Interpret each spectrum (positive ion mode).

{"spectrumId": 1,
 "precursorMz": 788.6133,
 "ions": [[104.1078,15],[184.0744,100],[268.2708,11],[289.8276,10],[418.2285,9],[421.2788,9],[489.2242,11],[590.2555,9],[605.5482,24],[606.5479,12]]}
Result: Ion formula probably C44H87NO8P+. (p = 0.74). Elutes at 6.8 min.
Fragment ions: m/z 605.5482 C39H73O4+

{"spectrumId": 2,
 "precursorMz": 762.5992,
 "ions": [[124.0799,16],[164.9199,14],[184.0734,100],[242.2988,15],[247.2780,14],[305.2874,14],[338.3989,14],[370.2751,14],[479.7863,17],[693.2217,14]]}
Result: Likely the lipid PC 34:0 (C42H84NO8P, [M+H]+). Elutes at 7.8 min.

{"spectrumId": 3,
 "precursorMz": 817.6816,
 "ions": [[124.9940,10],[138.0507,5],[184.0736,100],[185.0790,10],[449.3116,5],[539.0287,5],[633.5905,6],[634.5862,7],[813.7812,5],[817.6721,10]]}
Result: A weak lead: PC O-38:2, C46H90NO7P, [M+NH4]+. (p = 0.57). Elutes at 13.4 min.
Fragment ions: m/z 449.3116 C22H46N2O5P+; m/z 634.5862 C37H81NO4P+; m/z 817.6721 C46H94N2O7P+ (precursor)

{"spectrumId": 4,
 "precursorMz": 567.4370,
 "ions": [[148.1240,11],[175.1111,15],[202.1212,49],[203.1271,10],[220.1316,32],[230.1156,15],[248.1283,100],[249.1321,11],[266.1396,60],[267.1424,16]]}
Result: Ion formula probably C32H59N2O6+. (p = 0.66). Elutes at 9.8 min.
Fragment ions: m/z 148.1240 C11H16+•; m/z 175.1111 C12H15O+; m/z 202.1212 C13H16NO+; m/z 220.1316 C13H18NO2+; m/z 248.1283 C14H18NO3+; m/z 266.1396 C14H20NO4+

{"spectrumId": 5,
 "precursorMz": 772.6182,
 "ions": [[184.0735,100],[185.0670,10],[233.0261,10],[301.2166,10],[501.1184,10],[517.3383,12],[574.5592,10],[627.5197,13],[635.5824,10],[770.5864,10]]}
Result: Ion formula probably C44H87NO7P+. (p = 0.64). Elutes at 8.0 min.
Fragment ions: m/z 301.2166 C20H29O2+

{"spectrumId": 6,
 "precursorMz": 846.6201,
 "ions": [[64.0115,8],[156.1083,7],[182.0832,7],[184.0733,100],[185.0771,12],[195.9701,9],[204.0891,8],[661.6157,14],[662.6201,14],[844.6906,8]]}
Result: Likely the lipid PS 40:1 (C46H88NO10P, [M+H]+). (p = 0.74). Elutes at 9.1 min.
Fragment ions: m/z 661.6157 C43H81O4+; m/z 662.6201 C39H85NO4P+

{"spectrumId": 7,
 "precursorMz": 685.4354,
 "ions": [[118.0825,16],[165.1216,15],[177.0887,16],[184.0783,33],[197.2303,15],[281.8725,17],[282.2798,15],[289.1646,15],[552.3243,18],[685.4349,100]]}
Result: Ion formula probably C42H63NaO4P+. Another ion of the same compound would help confirm this. Elutes at 9.4 min.

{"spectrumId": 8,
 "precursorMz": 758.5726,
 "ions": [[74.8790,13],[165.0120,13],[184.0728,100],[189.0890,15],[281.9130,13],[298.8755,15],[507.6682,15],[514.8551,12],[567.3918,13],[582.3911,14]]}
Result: Likely the lipid PC 34:2 (C42H80NO8P, [M+H]+). Some main peaks are unassigned, so the spectrum may be mixed. Elutes at 13.4 min.

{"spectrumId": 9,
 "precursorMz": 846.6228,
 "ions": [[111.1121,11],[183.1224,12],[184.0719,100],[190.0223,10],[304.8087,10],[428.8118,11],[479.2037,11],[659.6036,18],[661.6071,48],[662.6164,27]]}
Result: C46H89NO10P+; most likely C46H88NO10P as [M+H]+. No structure assigned. Likely class: Glycerophospholipids. (p = 0.86). Elutes at 13.3 min.
Fragment ions: m/z 479.2037 C21H36O10P+; m/z 662.6164 C39H85NO4P+

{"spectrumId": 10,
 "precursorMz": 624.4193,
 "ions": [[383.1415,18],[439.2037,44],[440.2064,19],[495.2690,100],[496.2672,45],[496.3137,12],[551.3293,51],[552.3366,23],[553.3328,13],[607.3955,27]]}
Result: Ion formula probably C38H59NO4P+. Elutes at 11.5 min.

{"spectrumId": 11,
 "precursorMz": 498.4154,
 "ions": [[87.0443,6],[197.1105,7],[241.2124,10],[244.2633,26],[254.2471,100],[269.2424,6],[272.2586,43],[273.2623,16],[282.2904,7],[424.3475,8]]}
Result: Ion formula probably C29H56NO5+. (p = 0.54). Elutes at 9.9 min.
Fragment ions: m/z 87.0443 C4H7O2+; m/z 244.2633 C15H34NO+; m/z 254.2471 C16H32NO+; m/z 272.2586 C16H34NO2+

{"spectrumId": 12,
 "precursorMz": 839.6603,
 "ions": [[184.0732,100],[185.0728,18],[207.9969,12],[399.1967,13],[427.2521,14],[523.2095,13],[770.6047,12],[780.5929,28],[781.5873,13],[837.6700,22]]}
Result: Ion formula probably C48H92N2O7P+. Another ion of the same compound would help confirm this. (p = 0.67). Elutes at 8.8 min.
Fragment ions: m/z 770.6047 C44H85NO7P+ (C4H7N lost); m/z 780.5929 C45H83NO7P+ (C3H9N lost); m/z 781.5873 C44H82N2O7P+ (C4H10 lost)

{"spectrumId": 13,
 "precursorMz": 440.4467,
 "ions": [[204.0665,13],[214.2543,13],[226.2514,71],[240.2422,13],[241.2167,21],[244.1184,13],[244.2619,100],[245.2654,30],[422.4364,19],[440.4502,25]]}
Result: Ion formula probably C28H58NO2+. A better scan would help confirm this. (p = 0.72). Elutes at 11.4 min.
Fragment ions: m/z 226.2514 C15H32N+; m/z 241.2167 C15H29O2+; m/z 244.2619 C15H34NO+; m/z 422.4364 C28H56NO+ (H2O lost); m/z 440.4502 C28H58NO2+ (precursor)

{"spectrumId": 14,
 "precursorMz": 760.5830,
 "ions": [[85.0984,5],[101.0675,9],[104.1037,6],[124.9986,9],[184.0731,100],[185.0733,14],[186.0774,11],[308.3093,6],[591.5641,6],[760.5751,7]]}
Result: Likely the lipid PC 34:1 (C42H82NO8P, [M+H]+). (p = 0.74). Elutes at 9.1 min.

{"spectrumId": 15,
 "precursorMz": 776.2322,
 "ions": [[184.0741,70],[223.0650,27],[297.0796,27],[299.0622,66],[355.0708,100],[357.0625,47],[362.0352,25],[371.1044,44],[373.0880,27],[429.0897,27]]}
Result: Likely siloxane background ion. A better scan would help confirm this. (p = 0.93). Elutes at 10.7 min.

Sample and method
Sample origin: Homo sapiens
Mass spectrometer: maXis
Method: maXis
Clinical group: non-cystic fibrosis
Material: sputum
Time: day -230
Title: Rapid Response non-CF1
Repository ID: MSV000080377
